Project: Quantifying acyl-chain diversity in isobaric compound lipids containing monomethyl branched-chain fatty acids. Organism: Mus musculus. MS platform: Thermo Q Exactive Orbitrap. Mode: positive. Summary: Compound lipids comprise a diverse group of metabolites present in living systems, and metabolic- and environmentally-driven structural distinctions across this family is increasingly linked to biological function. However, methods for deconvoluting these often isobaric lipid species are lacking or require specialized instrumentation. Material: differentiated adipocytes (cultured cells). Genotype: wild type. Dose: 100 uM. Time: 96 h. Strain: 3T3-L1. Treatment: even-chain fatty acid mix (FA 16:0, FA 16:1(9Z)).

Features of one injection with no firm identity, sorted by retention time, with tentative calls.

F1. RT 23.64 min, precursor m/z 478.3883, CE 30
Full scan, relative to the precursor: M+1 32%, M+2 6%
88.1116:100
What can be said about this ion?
Tentative composition C29H52NO4+. Estimated probability 0.81.
Fragment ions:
- 88.1116 C5H14N+

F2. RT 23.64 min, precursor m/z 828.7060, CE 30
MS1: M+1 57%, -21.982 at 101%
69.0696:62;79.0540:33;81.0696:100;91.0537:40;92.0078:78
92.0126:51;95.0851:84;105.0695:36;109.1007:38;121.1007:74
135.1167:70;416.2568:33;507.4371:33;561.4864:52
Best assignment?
Tentative composition C52H94NO6+. Class: Glycerolipids. Estimated probability 0.84.
Fragment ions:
- 69.0696 C5H9+
- 79.0540 C6H7+
- 81.0696 C6H9+
- 91.0537 C7H7+
- 95.0851 C7H11+
- 105.0695 C8H9+
- 109.1007 C8H13+
- 121.1007 C9H13+
- 135.1167 C10H15+
- 561.4864 C36H65O4+

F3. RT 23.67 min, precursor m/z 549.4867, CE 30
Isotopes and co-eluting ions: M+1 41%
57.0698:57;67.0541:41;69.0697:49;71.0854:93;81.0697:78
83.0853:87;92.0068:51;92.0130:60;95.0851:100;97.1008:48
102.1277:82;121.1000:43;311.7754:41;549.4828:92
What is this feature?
Small ions: 102.1277 C6H16N+, 97.1008 C7H13+, 95.0851 C7H11+, 83.0853 C6H11+, 81.0697 C6H9+, 71.0854 C5H11+, 69.0697 C5H9+, 67.0541 C5H7+, 57.0698 C4H9+. No formula scored well. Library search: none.

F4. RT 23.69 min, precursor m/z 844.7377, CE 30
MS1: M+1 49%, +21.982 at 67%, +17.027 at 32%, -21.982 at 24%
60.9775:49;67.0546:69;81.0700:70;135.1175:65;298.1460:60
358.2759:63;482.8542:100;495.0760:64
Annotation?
Tentative composition C53H98NO6+.

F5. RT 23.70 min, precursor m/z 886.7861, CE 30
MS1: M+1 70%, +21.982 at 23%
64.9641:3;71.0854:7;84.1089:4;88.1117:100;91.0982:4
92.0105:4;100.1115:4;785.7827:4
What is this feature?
Tentative composition C56H104NO6+. This scan alone may not settle the call. Estimated probability 0.79.
Fragment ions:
- 71.0854 C5H11+

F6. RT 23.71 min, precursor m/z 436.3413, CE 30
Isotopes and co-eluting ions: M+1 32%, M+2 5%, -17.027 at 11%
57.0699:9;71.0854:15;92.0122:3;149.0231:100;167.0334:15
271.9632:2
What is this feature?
Ion C26H46NO4+, likely [M+NH4]+ of C26H42O4; structure open. Class: Benzene and substituted derivatives. Estimated probability 0.93.
Fragment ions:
- 57.0699 C4H9+
- 71.0854 C5H11+
- 149.0231 C8H5O3+
- 167.0334 C8H7O4+
Chance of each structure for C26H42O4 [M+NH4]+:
- Dinonyl phthalate, CCCCCCCCCOC(=O)c1ccccc1C(=O)OCCCCCCCCC, p=0.11
- Octyl decyl phthalate, CCCCCCCCCCOC(=O)c1ccccc1C(=O)OCCCCCCCC, p=0.05
- 1-O-heptyl 2-O-undecyl benzene-1,2-dicarboxylate, CCCCCCCCCCCOC(=O)c1ccccc1C(=O)OCCCCCCC, p=0.04
- bis(2-ethylheptyl) benzene-1,2-dicarboxylate, CCCCCC(CC)COC(=O)c1ccccc1C(=O)OCC(CC)CCCCC, p=0.03
- not listed, p=0.77

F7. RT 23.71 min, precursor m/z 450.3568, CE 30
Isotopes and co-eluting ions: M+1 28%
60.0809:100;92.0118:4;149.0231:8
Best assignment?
Ion formula C27H48NO4+; adduct and structure open. This scan alone may not settle the call. Estimated probability 0.95.
Fragment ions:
- 60.0809 C3H10N+
- 149.0231 C8H5O3+

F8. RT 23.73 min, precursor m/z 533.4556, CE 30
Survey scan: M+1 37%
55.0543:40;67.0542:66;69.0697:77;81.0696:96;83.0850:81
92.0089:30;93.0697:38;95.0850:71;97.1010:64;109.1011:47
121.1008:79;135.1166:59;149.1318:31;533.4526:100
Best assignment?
Tentative composition C34H61O4+. Estimated probability 0.74.
Fragment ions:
- 55.0543 C4H7+
- 67.0542 C5H7+
- 69.0697 C5H9+
- 81.0696 C6H9+
- 83.0850 C6H11+
- 93.0697 C7H9+
- 95.0850 C7H11+
- 97.1010 C7H13+
- 109.1011 C8H13+
- 121.1008 C9H13+
- 135.1166 C10H15+
- 149.1318 C11H17+
- 533.4526 C34H61O4+ precursor
